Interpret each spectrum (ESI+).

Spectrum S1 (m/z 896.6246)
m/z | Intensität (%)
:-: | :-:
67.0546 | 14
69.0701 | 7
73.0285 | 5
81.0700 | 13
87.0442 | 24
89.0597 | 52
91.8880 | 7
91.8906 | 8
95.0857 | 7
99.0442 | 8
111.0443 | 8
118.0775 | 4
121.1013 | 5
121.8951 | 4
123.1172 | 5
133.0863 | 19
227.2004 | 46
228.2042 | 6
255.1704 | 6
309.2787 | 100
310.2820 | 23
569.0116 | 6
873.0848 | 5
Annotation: Fragments with one fitting formula: 133.0863 C6H13O3+, 123.1172 C9H15+, 111.0443 C6H7O2+, 99.0442 C5H7O2+, 95.0857 C7H11+, 89.0597 C4H9O2+, 87.0442 C4H7O2+, 81.0700 C6H9+, 69.0701 C5H9+, 67.0546 C5H7+. Possible markers: 133.0863 (polyethylene glycol unit), 89.0597 (polyethylene glycol unit). Formula: undetermined. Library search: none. tR 409 s.

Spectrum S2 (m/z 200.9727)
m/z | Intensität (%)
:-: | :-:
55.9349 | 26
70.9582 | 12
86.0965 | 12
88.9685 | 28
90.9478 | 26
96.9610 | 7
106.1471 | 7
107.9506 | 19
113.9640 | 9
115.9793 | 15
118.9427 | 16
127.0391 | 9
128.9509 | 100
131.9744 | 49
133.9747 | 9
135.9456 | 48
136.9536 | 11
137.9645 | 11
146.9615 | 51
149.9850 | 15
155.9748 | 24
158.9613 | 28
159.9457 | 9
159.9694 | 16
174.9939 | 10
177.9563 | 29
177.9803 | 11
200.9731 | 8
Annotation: Reads as iron adduct ion (FeC5H7NO4+). tR 553 s.

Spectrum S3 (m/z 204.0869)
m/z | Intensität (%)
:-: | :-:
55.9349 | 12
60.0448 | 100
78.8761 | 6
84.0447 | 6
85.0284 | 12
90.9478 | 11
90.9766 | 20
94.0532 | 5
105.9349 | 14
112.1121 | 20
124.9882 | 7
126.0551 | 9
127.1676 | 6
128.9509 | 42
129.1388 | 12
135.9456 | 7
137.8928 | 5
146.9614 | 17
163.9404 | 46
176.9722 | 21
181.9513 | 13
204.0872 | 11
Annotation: Ion formula probably C8H14NO5+. The call may need more than this one scan. Much of the strong signal is not assigned to this ion. tR 560 s.

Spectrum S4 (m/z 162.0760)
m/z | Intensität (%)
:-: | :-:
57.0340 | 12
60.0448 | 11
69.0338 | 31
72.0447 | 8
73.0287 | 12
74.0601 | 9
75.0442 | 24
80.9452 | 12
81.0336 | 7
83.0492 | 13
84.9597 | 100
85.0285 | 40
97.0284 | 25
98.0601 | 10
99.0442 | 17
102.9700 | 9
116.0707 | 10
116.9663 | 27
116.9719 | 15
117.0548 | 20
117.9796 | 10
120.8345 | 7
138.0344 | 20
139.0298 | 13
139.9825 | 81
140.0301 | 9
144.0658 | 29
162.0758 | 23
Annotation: Composition C6H12NO4+; not identified further. tR 598 s.

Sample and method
Organism or sample type: Lactobacillus rhamnosus
Acquired on: Q Exactive
Preparation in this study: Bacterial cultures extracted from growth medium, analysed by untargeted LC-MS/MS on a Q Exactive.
Material: bacterial culture
Time: 0 h
Strain: G000195375 | Lacticaseibacillus rhamnosus ATCC 8530
Treatment: no bile acids (control)
Title: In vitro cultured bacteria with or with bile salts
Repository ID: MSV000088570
